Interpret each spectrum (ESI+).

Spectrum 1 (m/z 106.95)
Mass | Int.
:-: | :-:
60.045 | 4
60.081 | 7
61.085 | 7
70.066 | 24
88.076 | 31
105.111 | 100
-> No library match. No confident formula. Retention time: 2.7 min.

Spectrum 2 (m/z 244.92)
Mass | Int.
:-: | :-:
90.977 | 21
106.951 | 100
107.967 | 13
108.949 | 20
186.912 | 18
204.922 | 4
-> Reads as inorganic or metal-containing ion. Retention time: 2.7 min.

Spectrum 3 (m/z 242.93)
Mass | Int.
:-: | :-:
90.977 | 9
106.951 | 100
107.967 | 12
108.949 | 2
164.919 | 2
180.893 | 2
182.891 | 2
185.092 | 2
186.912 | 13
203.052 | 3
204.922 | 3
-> Reads as inorganic or metal-containing ion. Retention time: 2.7 min.

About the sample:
Species: Nostoc punctiforme
Instrument: Q Exactive
Preparation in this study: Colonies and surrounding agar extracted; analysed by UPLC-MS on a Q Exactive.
Strain: ATCC 29133 (PCC 73102)
Genotype: wild type
Medium: BG110 agar (no nitrogen)
Extract: colony and surrounding agar
Dataset: Nostoc punctiforme ATCC 29133
Accession: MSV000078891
